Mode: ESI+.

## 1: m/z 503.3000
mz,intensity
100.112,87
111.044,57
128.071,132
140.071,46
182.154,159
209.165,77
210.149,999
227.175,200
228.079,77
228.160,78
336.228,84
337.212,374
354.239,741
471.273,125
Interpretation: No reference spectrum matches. No formula scored well. Losses from the precursor: CH4O to 471.273. Low-mass fragments fit 111.044 C6H7O2+, 100.112 C6H14N+. It comes off at 6.0 min.

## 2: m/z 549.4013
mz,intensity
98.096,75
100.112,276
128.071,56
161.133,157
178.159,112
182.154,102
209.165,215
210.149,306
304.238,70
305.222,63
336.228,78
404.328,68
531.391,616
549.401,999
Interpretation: Likely formula C30H52N4O5 ([M+H]+, ion C30H53N4O5+). Confidence 0.86. It comes off at 6.1 min.

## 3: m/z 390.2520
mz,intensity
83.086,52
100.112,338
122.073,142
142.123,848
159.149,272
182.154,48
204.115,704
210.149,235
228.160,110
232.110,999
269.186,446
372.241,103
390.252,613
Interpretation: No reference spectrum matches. Candidate ion formulas, none certain: C19H37ClN3O3+, score 0.15. Losses from the precursor: H2O to 372.241. Low-mass fragments fit 159.149 C8H19N2O+, 142.123 C8H16NO+, 100.112 C6H14N+. It comes off at 6.1 min.

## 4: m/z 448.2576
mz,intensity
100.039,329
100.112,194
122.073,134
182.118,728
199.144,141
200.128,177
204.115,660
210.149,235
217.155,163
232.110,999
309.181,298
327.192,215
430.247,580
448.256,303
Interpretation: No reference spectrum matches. Candidate ion formulas, none certain: C25H35N3NaO3+, score 0.24. Losses from the precursor: H2O to 430.247. Low-mass fragments fit 100.112 C6H14N+, 100.039 C4H6NO2+. It comes off at 6.1 min.

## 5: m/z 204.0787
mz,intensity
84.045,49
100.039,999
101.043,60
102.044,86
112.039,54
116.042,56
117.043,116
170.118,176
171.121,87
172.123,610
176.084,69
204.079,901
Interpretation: Best ion formula, uncertain: C9H15ClNO2+. Possibly formed in the source. Confidence 0.81. It comes off at 6.1 min.

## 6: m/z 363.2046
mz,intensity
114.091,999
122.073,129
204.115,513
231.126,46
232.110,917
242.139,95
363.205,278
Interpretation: Best ion formula, uncertain: C18H32KN2O3+. This ion alone may not settle the call. Confidence 0.90. It comes off at 6.1 min.

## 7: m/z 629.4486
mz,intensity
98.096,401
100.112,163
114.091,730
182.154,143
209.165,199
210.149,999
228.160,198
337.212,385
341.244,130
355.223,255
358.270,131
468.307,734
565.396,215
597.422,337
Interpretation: Likely formula C32H60N4O8 ([M+H]+, ion C32H61N4O8+). Confidence 0.82. It comes off at 6.2 min.

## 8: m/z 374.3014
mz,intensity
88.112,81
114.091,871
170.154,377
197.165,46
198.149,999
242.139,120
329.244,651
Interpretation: Best ion formula, uncertain: C19H40N3O4+. Confidence 0.55. It comes off at 6.2 min.

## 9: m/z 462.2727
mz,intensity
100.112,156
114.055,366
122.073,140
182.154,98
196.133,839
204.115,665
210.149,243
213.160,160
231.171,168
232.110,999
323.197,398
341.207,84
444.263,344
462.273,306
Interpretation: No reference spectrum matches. Candidate ion formulas, none certain: C26H37N3NaO3+, score 0.23. Losses from the precursor: H2O to 444.263. Low-mass fragments fit 114.055 C5H8NO2+, 100.112 C6H14N+. It comes off at 6.2 min.

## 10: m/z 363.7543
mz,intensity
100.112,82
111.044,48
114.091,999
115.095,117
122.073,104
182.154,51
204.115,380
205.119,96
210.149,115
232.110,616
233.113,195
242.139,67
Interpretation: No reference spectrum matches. No formula scored well. Low-mass fragments fit 114.091 C6H12NO+, 100.112 C6H14N+. It comes off at 6.2 min.

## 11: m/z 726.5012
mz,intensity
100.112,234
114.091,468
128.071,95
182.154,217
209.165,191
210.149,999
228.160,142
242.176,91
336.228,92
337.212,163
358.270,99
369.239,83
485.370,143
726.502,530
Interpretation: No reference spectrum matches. No formula scored well. Low-mass fragments fit 114.091 C6H12NO+, 100.112 C6H14N+. It comes off at 6.2 min.

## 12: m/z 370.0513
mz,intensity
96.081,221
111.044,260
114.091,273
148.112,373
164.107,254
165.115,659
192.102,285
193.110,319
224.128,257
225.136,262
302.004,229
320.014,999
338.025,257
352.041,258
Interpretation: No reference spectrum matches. Candidate ion formulas, none certain: C16H17ClNO5S+, score 0.15. Losses from the precursor: H2O to 352.041, CH4O to 338.025. Low-mass fragments fit 148.112 C10H14N+, 114.091 C6H12NO+, 111.044 C6H7O2+. It comes off at 6.2 min.

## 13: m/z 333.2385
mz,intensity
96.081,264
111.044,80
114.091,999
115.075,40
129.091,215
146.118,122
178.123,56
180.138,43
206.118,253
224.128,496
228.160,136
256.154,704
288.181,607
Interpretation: Likely formula C16H29NO5 ([M+NH4]+, ion C16H33N2O5+). Confidence 0.76. It comes off at 6.2 min.

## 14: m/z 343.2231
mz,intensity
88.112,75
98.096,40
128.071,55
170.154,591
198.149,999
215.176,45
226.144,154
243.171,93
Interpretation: Likely formula C17H30N2O5 ([M+H]+, ion C17H31N2O5+). Confidence 0.89. It comes off at 6.3 min.

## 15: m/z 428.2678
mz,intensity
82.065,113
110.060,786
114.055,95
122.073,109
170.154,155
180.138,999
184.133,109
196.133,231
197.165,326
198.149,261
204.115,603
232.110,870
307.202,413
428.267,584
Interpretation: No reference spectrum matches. Candidate ion formulas, none certain: C22H39ClN3O3+, score 0.10. Low-mass fragments fit 170.154 C10H20NO+, 110.060 C6H8NO+, 82.065 C5H8N+. It comes off at 6.3 min.

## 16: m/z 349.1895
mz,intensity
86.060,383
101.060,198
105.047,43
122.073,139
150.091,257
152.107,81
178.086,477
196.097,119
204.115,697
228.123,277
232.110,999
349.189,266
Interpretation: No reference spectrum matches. No formula scored well. Low-mass fragments fit 150.091 C9H12NO+, 101.060 C5H9O2+, 86.060 C4H8NO+. It comes off at 6.3 min.

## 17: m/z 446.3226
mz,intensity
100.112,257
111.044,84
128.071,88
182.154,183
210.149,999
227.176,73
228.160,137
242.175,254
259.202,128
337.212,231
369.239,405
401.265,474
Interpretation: Best ion formula, uncertain: C22H44N3O6+. This ion alone may not settle the call. Confidence 0.62. It comes off at 6.4 min.

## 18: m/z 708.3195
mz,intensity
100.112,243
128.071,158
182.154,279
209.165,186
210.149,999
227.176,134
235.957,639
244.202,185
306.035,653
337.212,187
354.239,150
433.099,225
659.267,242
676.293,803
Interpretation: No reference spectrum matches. No formula scored well. Losses from the precursor: CH4O to 676.293. Low-mass fragments fit 100.112 C6H14N+. It comes off at 6.4 min.

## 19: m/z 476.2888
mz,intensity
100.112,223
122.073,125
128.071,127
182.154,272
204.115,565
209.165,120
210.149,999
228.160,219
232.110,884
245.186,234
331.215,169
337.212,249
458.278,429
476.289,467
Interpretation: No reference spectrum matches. Candidate ion formulas, none certain: C27H39N3NaO3+, score 0.28; C22H43N3O6P+, score 0.20. Losses from the precursor: H2O to 458.278. Low-mass fragments fit 100.112 C6H14N+. It comes off at 6.4 min.

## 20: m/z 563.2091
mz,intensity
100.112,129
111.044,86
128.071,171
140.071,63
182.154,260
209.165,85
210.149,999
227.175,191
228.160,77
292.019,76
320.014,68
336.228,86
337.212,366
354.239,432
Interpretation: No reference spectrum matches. No formula scored well. Low-mass fragments fit 140.071 C7H10NO2+, 111.044 C6H7O2+, 100.112 C6H14N+. It comes off at 6.4 min.

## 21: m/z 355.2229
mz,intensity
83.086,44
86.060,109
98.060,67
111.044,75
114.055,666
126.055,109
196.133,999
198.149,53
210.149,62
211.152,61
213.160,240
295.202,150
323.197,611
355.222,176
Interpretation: Likely formula C18H30N2O5 ([M+H]+, ion C18H31N2O5+). Confidence 0.78. It comes off at 6.4 min.

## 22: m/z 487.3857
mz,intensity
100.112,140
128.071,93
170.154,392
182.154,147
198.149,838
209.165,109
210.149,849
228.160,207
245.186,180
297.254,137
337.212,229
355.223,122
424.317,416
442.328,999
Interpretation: Likely formula C25H47N3O5 ([M+NH4]+, ion C25H51N4O5+). Confidence 0.86. It comes off at 6.4 min.

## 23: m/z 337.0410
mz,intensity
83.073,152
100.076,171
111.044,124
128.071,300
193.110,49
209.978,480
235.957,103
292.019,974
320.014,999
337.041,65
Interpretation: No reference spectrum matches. Candidate ion formulas, none certain: C15H14ClN2O3S+, score 0.54; C8H15N2NaO9P+, score 0.41. If right, neutral C15H13ClN2O3S, [M+H]+. Losses from the precursor: NH3 to 320.014, CH3NO to 292.019. Low-mass fragments fit 111.044 C6H7O2+, 100.076 C5H10NO+. It comes off at 6.5 min.

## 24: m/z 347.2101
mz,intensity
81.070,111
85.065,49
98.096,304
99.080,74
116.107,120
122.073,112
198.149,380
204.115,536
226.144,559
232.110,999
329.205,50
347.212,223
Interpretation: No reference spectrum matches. No formula scored well. Low-mass fragments fit 116.107 C6H14NO+, 98.096 C6H12N+, 81.070 C6H9+. It comes off at 6.5 min.

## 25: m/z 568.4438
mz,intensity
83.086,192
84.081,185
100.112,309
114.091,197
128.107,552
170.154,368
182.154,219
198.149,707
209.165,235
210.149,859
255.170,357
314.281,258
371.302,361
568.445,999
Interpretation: Likely formula C30H57N5O5 ([M+H]+, ion C30H58N5O5+). Confidence 0.87. It comes off at 6.5 min.

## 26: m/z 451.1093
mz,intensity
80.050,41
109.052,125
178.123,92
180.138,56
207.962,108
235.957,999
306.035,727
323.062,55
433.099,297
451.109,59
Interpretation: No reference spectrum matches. Candidate ion formulas, none certain: C21H24ClN2O5S+, score 0.56. If right, neutral C21H23ClN2O5S, [M+H]+. Losses from the precursor: H2O to 433.099. It comes off at 6.5 min.

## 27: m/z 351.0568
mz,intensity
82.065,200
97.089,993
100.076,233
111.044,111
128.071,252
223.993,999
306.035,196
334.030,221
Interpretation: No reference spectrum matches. Candidate ion formulas, none certain: C16H16ClN2O3S+, score 0.54; C13H11N4O8+, score 0.42. If right, neutral C16H15ClN2O3S, [M+H]+. Losses from the precursor: NH3 to 334.030, CH3NO to 306.035. Low-mass fragments fit 111.044 C6H7O2+, 100.076 C5H10NO+, 82.065 C5H8N+. It comes off at 6.6 min.

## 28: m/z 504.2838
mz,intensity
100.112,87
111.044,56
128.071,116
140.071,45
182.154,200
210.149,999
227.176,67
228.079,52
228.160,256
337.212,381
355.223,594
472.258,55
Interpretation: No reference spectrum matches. No formula scored well. Low-mass fragments fit 111.044 C6H7O2+, 100.112 C6H14N+. It comes off at 6.6 min.

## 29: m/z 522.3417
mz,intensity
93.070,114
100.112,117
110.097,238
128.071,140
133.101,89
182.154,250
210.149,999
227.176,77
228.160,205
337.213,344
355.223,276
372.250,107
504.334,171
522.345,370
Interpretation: Likely formula C29H47NO7 ([M+H]+, ion C29H48NO7+). This scan alone may not settle the call. Confidence 0.79. It comes off at 6.6 min.

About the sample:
Source given for the study: environmental samples
Acquired on: Q Exactive
Study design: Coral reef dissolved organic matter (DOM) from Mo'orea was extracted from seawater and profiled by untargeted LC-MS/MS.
Material: seawater DOM (PPL extract)
Setting: coral reef, Mo'orea
Method: Q Exactive LC-MS/MS, PPL extract
Study: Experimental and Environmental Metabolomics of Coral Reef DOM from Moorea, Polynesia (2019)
